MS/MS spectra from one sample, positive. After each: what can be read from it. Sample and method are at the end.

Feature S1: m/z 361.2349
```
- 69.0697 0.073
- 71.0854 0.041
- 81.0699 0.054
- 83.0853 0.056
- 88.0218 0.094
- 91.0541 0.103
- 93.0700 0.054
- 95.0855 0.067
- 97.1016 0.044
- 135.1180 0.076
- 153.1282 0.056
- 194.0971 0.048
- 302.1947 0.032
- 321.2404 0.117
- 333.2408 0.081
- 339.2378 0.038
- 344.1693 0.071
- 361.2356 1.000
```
Precursor loses CO to 333.2408. Fragments with one fitting formula: 153.1282 C10H17O+, 97.1016 C7H13+, 95.0855 C7H11+, 93.0700 C7H9+, 91.0541 C7H7+, 83.0853 C6H11+, 81.0699 C6H9+, 71.0854 C5H11+, 69.0697 C5H9+. No confident formula. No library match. RT = 26.9 min

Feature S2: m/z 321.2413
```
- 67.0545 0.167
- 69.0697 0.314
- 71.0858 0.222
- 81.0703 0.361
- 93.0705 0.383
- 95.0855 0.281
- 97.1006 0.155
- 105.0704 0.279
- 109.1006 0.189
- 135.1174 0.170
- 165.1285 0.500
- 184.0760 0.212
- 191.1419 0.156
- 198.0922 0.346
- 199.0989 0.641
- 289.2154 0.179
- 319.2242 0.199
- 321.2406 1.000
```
Precursor loses CH4O to 289.2154. Fragments with one fitting formula: 135.1174 C10H15+, 105.0704 C8H9+, 97.1006 C7H13+, 95.0855 C7H11+, 93.0705 C7H9+, 81.0703 C6H9+, 71.0858 C5H11+, 69.0697 C5H9+, 67.0545 C5H7+. No confident formula. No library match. RT = 26.9 min

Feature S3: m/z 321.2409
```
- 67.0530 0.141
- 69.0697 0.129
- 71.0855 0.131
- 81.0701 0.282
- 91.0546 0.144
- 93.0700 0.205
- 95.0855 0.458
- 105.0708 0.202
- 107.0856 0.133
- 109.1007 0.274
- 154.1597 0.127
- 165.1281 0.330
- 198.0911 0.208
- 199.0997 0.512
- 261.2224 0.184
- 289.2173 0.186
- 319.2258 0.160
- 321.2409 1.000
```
Fragments with one fitting formula: 154.1597 C10H20N+, 109.1007 C8H13+, 107.0856 C8H11+, 105.0708 C8H9+, 95.0855 C7H11+, 93.0700 C7H9+, 91.0546 C7H7+, 81.0701 C6H9+, 71.0855 C5H11+, 69.0697 C5H9+. No confident formula. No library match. RT = 26.9 min

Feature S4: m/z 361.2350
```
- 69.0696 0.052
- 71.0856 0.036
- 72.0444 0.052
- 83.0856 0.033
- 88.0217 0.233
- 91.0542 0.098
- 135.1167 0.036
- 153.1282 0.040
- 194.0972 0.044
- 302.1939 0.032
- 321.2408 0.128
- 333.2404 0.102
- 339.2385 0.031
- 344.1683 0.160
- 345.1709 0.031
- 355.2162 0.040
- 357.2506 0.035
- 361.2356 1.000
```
Precursor loses CO to 333.2404. Fragments with one fitting formula: 153.1282 C10H17O+, 135.1167 C10H15+, 91.0542 C7H7+, 83.0856 C6H11+, 72.0444 C3H6NO+, 71.0856 C5H11+, 69.0696 C5H9+. No confident formula. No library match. RT = 26.9 min

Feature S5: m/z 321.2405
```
- 67.0543 0.137 "C5H7+"
- 69.0699 0.170 "C5H9+"
- 71.0856 0.156 "C5H11+"
- 72.0441 0.107
- 81.0699 0.414 "C6H9+"
- 83.0864 0.145 "C6H11+"
- 88.0215 0.149
- 93.0707 0.160 "C7H9+"
- 95.0856 0.337 "C7H11+"
- 105.0698 0.176 "C8H9+"
- 107.0857 0.147 "C8H11+"
- 109.1012 0.170 "C8H13+"
- 119.0858 0.104 "C9H11+"
- 121.1011 0.113 "C9H13+"
- 165.1271 0.234 "C11H17O+"
- 191.1436 0.123 "C13H19O+"
- 199.0993 0.263
- 321.2414 1.000 "C20H33O3+ precursor"
```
Tentative composition C20H33O3+. This scan alone may not settle the call. Confidence 0.79. RT = 26.9 min

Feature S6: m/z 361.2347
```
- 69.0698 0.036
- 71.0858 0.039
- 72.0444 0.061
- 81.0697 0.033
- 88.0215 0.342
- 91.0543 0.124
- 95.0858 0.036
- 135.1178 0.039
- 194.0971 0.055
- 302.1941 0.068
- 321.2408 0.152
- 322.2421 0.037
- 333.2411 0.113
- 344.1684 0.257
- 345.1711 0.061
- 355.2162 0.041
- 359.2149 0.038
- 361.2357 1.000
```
Precursor loses CO to 333.2411. Fragments with one fitting formula: 135.1178 C10H15+, 95.0858 C7H11+, 91.0543 C7H7+, 81.0697 C6H9+, 72.0444 C3H6NO+, 71.0858 C5H11+, 69.0698 C5H9+. No confident formula. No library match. RT = 26.9 min

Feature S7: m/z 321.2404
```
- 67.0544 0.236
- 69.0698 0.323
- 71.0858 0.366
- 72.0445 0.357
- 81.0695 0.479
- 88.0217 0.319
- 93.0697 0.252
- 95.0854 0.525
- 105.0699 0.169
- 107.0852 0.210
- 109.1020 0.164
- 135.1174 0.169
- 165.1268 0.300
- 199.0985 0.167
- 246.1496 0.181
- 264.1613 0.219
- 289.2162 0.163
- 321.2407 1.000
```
Fragments with one fitting formula: 109.1020 C8H13+, 107.0852 C8H11+, 105.0699 C8H9+, 95.0854 C7H11+, 93.0697 C7H9+, 81.0695 C6H9+, 72.0445 C3H6NO+, 71.0858 C5H11+, 69.0698 C5H9+, 67.0544 C5H7+. No confident formula. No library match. RT = 27.0 min

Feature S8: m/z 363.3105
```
- 57.0697 0.039
- 69.0698 0.043 "C5H9+"
- 71.0856 0.294 "C5H11+"
- 73.0649 0.041 "C4H9O+"
- 76.0394 0.074
- 81.0700 0.053 "C6H9+"
- 83.0851 0.033
- 85.1013 0.212 "C6H13+"
- 89.0598 1.000
- 90.0631 0.053
- 93.0703 0.037
- 95.0857 0.056 "C7H11+"
- 97.1014 0.042 "C7H13+"
- 107.0707 0.030
- 109.1006 0.033
- 133.0862 0.121
- 321.2412 0.034
- 361.2352 0.045
```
Likely 3,6,9,12-Tetraoxatetracosan-1-ol, CCCCCCCCCCCCOCCOCCOCCOCCO or a close isomer (C20H42O5, [M+H]+). Class: Organooxygen compounds. Confidence 0.85. RT = 27.1 min.
Chance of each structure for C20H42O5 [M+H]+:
- 0.85 3,6,9,12-Tetraoxatetracosan-1-ol, CCCCCCCCCCCCOCCOCCOCCOCCO
- 0.15 not listed

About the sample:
MS platform: maXis
Preparation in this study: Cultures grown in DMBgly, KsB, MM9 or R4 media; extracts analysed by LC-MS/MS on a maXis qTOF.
Run type: medium control
Medium: KsB
Project: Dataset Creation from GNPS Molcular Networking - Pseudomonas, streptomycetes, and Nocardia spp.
Tags: paired omics, Pseudomonas, Nocardia, Streptomycetes
